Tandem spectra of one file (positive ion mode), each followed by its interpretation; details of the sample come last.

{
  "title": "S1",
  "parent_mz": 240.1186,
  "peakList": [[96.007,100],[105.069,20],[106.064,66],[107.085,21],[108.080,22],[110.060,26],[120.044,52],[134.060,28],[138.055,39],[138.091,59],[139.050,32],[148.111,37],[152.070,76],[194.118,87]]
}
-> Ion C12H18NO4+, likely [M+H]+ of C12H17NO4; structure open. A better scan would help confirm this. RT 4.3 min.
Assigned peaks: 194.118 C11H16NO2+ (loss of CH2O2); 152.070 C8H10NO2+ (loss of C4H8O2); 148.111 C10H14N+ (loss of C2H4O4); 138.091 C8H12NO+; 138.055 C7H8NO2+; 134.060 C8H8NO+; 120.044 C7H6NO+; 110.060 C6H8NO+; 108.080 C7H10N+; 107.085 C8H11+; 106.064 C7H8N+; 105.069 C8H9+; 96.007 C4H2NO2+
Ranked candidates for C12H17NO4 [M+H]+: CC1=C(C(=O)O)C(C(C)C)C(C(=O)O)=C(C)N1 0.11; CCCC1C(C(=O)O)=C(C)NC(C)=C1C(=O)O 0.07; not listed 0.82

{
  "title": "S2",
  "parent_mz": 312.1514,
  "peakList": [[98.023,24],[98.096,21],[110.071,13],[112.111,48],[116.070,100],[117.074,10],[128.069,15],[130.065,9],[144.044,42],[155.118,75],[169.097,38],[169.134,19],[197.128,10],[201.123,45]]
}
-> Tentative composition C14H22N3O5+. A better scan would help confirm this. RT 4.3 min.
Assigned peaks: 201.123 C9H17N2O3+; 197.128 C10H17N2O2+; 169.134 C9H17N2O+; 169.097 C8H13N2O2+; 155.118 C8H15N2O+; 144.044 C9H6NO+; 130.065 C9H8N+; 128.069 C6H10NO2+; 116.070 C5H10NO2+; 112.111 C7H14N+; 110.071 C5H8N3+; 98.096 C6H12N+; 98.023 C4H4NO2+

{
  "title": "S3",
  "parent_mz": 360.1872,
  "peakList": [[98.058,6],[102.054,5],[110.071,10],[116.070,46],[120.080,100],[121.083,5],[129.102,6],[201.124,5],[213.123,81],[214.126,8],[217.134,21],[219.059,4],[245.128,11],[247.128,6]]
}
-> Likely Phe-Pro-Pro, NC(Cc1ccccc1)C(=O)N1CCCC1C(=O)N1CCCC1C(=O)O or a close isomer (C19H25N3O4, [M+H]+). Likely class: Polypeptides. RT 4.5 min.
Assigned peaks: 245.128 C14H17N2O2+; 217.134 C13H17N2O+; 213.123 C10H17N2O3+; 129.102 C6H13N2O+; 116.070 C5H10NO2+; 110.071 C5H8N3+; 102.054 C4H8NO2+; 98.058 C5H8NO+
Ranked candidates for C19H25N3O4 [M+H]+: Phe-Pro-Pro, NC(Cc1ccccc1)C(=O)N1CCCC1C(=O)N1CCCC1C(=O)O 0.74; not listed 0.26

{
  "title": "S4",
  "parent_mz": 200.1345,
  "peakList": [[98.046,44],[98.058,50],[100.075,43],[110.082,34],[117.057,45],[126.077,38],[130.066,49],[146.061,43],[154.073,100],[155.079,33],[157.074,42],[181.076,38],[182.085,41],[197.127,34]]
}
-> No confident formula. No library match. RT 4.5 min.

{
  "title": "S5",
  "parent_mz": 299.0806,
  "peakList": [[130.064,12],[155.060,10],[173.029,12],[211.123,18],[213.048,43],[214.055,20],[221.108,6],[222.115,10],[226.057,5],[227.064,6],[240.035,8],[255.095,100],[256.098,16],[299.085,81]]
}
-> Tentative composition C16H15N2O2S+. RT 4.5 min.
Assigned peaks: 299.085 precursor; 255.095 C15H15N2S+ (loss of CO2); 227.064 C13H11N2S+ (loss of C3H4O2); 221.108 C15H13N2+ (loss of CH2O2S); 213.048 C12H9N2S+ (loss of C4H6O2); 211.123 C14H15N2+ (loss of C2O2S); 155.060 C10H7N2+; 130.064 C9H8N+

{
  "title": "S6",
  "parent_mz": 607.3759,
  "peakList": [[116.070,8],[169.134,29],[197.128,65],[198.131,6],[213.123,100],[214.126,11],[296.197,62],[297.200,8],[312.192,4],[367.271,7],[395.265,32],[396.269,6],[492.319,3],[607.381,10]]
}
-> Tentatively CC(C)C(NC(=O)C1CCCN1)C(=O)NC(C(=O)NC(C(=O)N1CCCC1C(=O)N1CCCC1C(=O)O)C(C)C)C(C)C or a related isomer (C30H50N6O7, [M+H]+). RT 4.6 min.
Assigned peaks: 607.381 precursor; 213.123 C10H17N2O3+; 197.128 C10H17N2O2+; 169.134 C9H17N2O+; 116.070 C5H10NO2+
Ranked candidates for C30H50N6O7 [M+H]+: CC(C)C(NC(=O)C1CCCN1)C(=O)NC(C(=O)NC(C(=O)N1CCCC1C(=O)N1CCCC1C(=O)O)C(C)C)C(C)C 0.65; CC(C)C(N)C(=O)N1CCCC1C(=O)NC(C(=O)NC(C(=O)N1CCCC1C(=O)N1CCCC1C(=O)O)C(C)C)C(C)C (in silico) 0.04; not listed 0.31

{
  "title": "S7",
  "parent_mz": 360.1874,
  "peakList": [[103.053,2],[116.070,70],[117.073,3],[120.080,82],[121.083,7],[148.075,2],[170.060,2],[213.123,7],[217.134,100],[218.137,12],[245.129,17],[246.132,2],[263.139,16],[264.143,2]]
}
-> Tentatively Pro-Phe-Pro, O=C(NC(Cc1ccccc1)C(=O)N1CCCC1C(=O)O)C1CCCN1 or a related isomer (C19H25N3O4, [M+H]+). RT 4.7 min.
Assigned peaks: 263.139 C14H19N2O3+ (loss of C5H7NO); 245.129 C14H17N2O2+; 217.134 C13H17N2O+; 213.123 C10H17N2O3+; 116.070 C5H10NO2+
Ranked candidates for C19H25N3O4 [M+H]+: Pro-Phe-Pro, O=C(NC(Cc1ccccc1)C(=O)N1CCCC1C(=O)O)C1CCCN1 0.48; Phe-Pro-Pro, NC(Cc1ccccc1)C(=O)N1CCCC1C(=O)N1CCCC1C(=O)O 0.08; not listed 0.44

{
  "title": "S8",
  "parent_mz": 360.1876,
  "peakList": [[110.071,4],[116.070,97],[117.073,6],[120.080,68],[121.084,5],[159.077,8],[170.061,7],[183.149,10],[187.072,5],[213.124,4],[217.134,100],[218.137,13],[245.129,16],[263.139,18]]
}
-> Tentatively Pro-Phe-Pro, O=C(NC(Cc1ccccc1)C(=O)N1CCCC1C(=O)O)C1CCCN1 or a related isomer (C19H25N3O4, [M+H]+). Likely class: Polypeptides. RT 4.7 min.
Assigned peaks: 263.139 C14H19N2O3+ (loss of C5H7NO); 245.129 C14H17N2O2+; 217.134 C13H17N2O+; 183.149 C10H19N2O+; 170.061 C11H8NO+; 159.077 C6H11N2O3+; 116.070 C5H10NO2+
Ranked candidates for C19H25N3O4 [M+H]+: Pro-Phe-Pro, O=C(NC(Cc1ccccc1)C(=O)N1CCCC1C(=O)O)C1CCCN1 0.47; Phe-Pro-Pro, NC(Cc1ccccc1)C(=O)N1CCCC1C(=O)N1CCCC1C(=O)O 0.08; not listed 0.45

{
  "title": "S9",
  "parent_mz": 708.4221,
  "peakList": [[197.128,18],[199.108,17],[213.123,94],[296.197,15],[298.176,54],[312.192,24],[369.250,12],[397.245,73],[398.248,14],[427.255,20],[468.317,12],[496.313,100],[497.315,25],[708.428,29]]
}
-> Likely CC(C)C(NC(=O)C(NC(=O)C1CCCN1C(=O)C(N)C(C)O)C(C)C)C(=O)NC(C(=O)N1CCCC1C(=O)N1CCCC1C(=O)O)C(C)C or a close isomer (C34H57N7O9, [M+H]+). Likely class: Polypeptides. RT 4.8 min.
Assigned peaks: 708.428 precursor; 213.123 C10H17N2O3+; 199.108 C9H15N2O3+; 197.128 C10H17N2O2+
Ranked candidates for C34H57N7O9 [M+H]+: CC(C)C(NC(=O)C(NC(=O)C1CCCN1C(=O)C(N)C(C)O)C(C)C)C(=O)NC(C(=O)N1CCCC1C(=O)N1CCCC1C(=O)O)C(C)C 0.78; not listed 0.22

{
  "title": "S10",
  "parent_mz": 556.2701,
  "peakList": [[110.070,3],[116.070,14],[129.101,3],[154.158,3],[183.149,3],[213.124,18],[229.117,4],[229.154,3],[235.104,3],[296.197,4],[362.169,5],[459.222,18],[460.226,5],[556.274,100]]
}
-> Ion C26H39N5NaO7+, likely [M+Na]+ of C26H39N5O7; structure open. RT 4.9 min.
Assigned peaks: 556.274 precursor; 183.149 C10H19N2O+; 154.158 C10H20N+; 129.101 C6H13N2O+; 116.070 C5H10NO2+; 110.070 C5H8N3+

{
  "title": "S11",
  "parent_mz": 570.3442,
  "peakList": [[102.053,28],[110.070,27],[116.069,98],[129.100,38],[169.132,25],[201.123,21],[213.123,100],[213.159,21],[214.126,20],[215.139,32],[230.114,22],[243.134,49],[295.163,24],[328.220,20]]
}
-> Ion C27H48N5O8+, likely [M+H]+ of C27H47N5O8; structure open. A better scan would help confirm this. RT 5.1 min.
Assigned peaks: 295.163 C15H23N2O4+; 215.139 C10H19N2O3+; 213.159 C11H21N2O2+; 213.123 C10H17N2O3+; 201.123 C9H17N2O3+; 169.132 C9H17N2O+; 129.100 C6H13N2O+; 116.069 C5H10NO2+; 110.070 C5H8N3+; 102.053 C4H8NO2+

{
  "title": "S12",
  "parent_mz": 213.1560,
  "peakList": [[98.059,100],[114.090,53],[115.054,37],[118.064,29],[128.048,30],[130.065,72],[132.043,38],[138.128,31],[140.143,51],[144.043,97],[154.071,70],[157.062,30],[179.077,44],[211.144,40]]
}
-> Tentative composition C11H21N2O2+. A better scan would help confirm this. Some main peaks are unassigned, so the spectrum may be mixed. RT 5.2 min.

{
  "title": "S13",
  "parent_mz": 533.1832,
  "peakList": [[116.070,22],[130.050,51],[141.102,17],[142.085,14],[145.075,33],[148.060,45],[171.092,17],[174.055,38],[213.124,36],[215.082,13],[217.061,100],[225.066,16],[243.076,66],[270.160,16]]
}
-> By mass alone: 116.070 C5H10NO2+. No confident formula. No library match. RT 5.4 min.

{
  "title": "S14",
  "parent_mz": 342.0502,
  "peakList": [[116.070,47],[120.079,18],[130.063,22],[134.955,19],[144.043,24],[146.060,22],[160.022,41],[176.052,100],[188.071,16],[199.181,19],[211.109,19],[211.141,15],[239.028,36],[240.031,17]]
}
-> Tentative composition C16H12N3O4S+. A better scan would help confirm this. RT 5.4 min.

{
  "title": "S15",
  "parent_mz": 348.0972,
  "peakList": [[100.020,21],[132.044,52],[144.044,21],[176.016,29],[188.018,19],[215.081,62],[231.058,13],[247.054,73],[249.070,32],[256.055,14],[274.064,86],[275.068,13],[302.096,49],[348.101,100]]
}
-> Likely calcium adduct ion: CaC9H26NO8S+. RT 5.5 min.

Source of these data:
Sample origin: Photorhabdus or Xenorhabdus
MS platform: impact
Preparation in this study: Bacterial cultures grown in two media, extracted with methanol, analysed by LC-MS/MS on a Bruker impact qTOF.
Method: Bruker impact qTOF LC-MS/MS
Extract: methanol
Material: bacterial culture extract
Project: PhotoXeno Thai screen
Repository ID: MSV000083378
